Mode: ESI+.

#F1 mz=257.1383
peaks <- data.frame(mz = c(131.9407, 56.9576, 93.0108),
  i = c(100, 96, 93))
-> Composition C13H21O5+; not identified further. Another ion of the same compound would help confirm this. The spectrum may be mixed. It comes off at 13.7 min. CE 30.

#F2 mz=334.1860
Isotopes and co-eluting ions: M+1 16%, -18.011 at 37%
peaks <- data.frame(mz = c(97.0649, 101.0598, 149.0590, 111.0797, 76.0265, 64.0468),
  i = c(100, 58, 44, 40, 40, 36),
  ann = c("C6H9O+", "C5H9O2+", "C9H9O2+ loss of C6H19NO5", "C7H11O+", NA, NA))
-> Best ion formula, uncertain: C15H28NO7+. This scan alone may not settle the call. Confidence 0.83. It comes off at 13.7 min. CE 30.

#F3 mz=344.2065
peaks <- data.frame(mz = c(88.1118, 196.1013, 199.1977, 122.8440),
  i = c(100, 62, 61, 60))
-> Best ion formula, uncertain: C17H30NO6+. Another ion of the same compound would help confirm this. Much of the strong signal is not assigned to this ion. The spectrum may be mixed. It comes off at 13.7 min. CE 30.

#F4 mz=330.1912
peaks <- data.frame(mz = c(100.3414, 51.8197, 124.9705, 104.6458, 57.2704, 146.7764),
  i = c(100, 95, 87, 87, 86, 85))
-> Best ion formula, uncertain: C16H28NO6+. This scan alone may not settle the call. Much of the strong signal is not assigned to this ion. The spectrum may be mixed. It comes off at 13.7 min. CE 30.

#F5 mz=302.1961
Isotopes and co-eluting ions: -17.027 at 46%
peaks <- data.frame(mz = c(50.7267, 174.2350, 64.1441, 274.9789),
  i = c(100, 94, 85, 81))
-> Best ion formula, uncertain: C15H28NO5+. This scan alone may not settle the call. Much of the strong signal is not assigned to this ion. It comes off at 13.7 min. CE 30.

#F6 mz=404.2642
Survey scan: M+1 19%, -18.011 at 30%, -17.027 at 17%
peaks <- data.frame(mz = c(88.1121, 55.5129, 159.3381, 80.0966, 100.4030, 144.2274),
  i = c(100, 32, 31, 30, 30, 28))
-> Best ion formula, uncertain: C20H38NO7+. This scan alone may not settle the call. Much of the strong signal is not assigned to this ion. It comes off at 13.7 min. CE 30.

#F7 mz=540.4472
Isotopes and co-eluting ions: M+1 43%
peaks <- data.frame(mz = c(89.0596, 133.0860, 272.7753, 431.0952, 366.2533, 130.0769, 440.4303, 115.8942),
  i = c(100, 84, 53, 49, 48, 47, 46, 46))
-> Composition C28H62NO8+; not identified further. This scan alone may not settle the call. It comes off at 13.7 min. CE 30.

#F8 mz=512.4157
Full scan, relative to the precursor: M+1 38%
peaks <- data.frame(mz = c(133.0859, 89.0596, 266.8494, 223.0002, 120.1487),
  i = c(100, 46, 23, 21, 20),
  ann = c("C6H13O3+", "C4H9O2+", NA, NA, NA))
-> Ion C26H58NO8+, likely [M+NH4]+ of C26H54O8; structure open. Class: Organooxygen compounds. Confidence 0.72. It comes off at 13.7 min. CE 30.
Structure candidates for C26H54O8 [M+NH4]+, most likely first: Dodecylheptaglycol, CCCCCCCCCCCCOCCOCCOCCOCCOCCOCCOCCO, p=34%; CCCCCCOCCOCCOCCOCCOCCOCCOCCOCCCCCC, p=12%; CCCCCCCOCCOCCOCCOCCOCCOCCOCCOCCCCC, p=9%; other, p=45%

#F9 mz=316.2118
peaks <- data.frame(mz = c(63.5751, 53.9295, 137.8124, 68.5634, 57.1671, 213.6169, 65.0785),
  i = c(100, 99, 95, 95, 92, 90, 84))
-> Best ion formula, uncertain: C16H30NO5+. This scan alone may not settle the call. Much of the strong signal is not assigned to this ion. The spectrum may be mixed. It comes off at 13.7 min. CE 30.

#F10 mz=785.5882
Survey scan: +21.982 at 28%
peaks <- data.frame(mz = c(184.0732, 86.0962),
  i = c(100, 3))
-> Composition C44H83NO8P+; not identified further. Class: Glycerophospholipids. What was isolated is the M+1 isotope of that ion. Confidence 0.97. It comes off at 13.7 min. CE 30.

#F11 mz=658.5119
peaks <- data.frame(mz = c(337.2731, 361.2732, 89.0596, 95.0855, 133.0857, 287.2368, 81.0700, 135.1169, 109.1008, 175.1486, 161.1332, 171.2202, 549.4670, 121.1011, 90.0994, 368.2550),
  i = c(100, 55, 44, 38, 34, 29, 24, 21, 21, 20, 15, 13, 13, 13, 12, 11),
  ann = c("C21H37O3+", "C23H37O3+", "C4H9O2+", "C7H11+", "C6H13O3+", "C20H31O+", "C6H9+", "C10H15+", "C8H13+", "C13H19+", NA, NA, NA, "C9H13+", NA, NA))
-> Best ion formula, uncertain: C33H72NO11+. This scan alone may not settle the call. Confidence 0.68. The spectrum may be mixed. It comes off at 13.7 min. CE 30.
Structure candidates for C33H68O11 [M+NH4]+, most likely first: C13-Alcohol-10-ethoxylate, CCCCCCCCCCCCCOCCOCCOCCOCCOCCOCCOCCOCCOCCOCCO, p=17%; other, p=83%

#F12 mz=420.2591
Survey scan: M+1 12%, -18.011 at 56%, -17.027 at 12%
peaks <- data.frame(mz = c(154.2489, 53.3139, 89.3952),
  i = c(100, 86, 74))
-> Best ion formula, uncertain: C20H38NO8+. This scan alone may not settle the call. Much of the strong signal is not assigned to this ion. It comes off at 13.7 min. CE 30.

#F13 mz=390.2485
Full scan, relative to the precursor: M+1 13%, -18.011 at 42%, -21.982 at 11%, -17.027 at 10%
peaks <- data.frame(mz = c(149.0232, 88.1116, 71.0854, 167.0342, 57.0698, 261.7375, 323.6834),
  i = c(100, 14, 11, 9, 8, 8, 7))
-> Fragments with one fitting formula: 88.1116 C5H14N+, 71.0854 C5H11+, 57.0698 C4H9+. It comes off at 13.7 min. CE 30.

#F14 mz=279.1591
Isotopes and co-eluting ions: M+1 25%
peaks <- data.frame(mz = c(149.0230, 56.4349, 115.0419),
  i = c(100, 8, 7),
  ann = c("C8H5O3+ loss of C8H18O", NA, NA))
-> Ion C16H23O4+, likely [M+H]+ of C16H22O4; structure open. Class: Benzene and substituted derivatives. This scan alone may not settle the call. Confidence 0.75. It comes off at 13.7 min. CE 30.
Structure candidates for C16H22O4 [M+H]+, most likely first: Dibutyl phthalate, CCCCOC(=O)c1ccccc1C(=O)OCCCC, p=29%; Diisobutyl phthalate, CC(C)COC(=O)c1ccccc1C(=O)OCC(C)C, p=15%; Octyl hydrogen phthalate, CCCCCCCCOC(=O)c1ccccc1C(=O)O, p=3%; other, p=53%

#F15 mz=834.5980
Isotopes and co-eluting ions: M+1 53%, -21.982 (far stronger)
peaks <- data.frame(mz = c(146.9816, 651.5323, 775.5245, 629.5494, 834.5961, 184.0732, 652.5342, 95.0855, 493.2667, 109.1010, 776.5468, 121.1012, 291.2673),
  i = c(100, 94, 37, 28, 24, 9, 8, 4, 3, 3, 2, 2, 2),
  ann = c("C2H5NaO4P+", NA, "C43H77NaO8P+ loss of C3H9N", "C41H73O4+", "C46H86NNaO8P+ precursor", NA, NA, "C7H11+", NA, NA, NA, NA, NA))
-> Best ion formula, uncertain: C46H86NNaO8P+. Class: Glycerophospholipids. Confidence 0.59. It comes off at 13.7 min. CE 30.

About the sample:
Organism or sample type: Caenorhabditis elegans
Instrument: Thermo Orbitrap ID-X Tribrid
Medium: NGM plates with OP50, 51 mM NaCl
Time: day 1 adult
Method: positive mode lipidomics, C18
Genotype: wild type
Material: whole worms (day 1 adults)
Run details: sample source: C.Elegans tissue
Project: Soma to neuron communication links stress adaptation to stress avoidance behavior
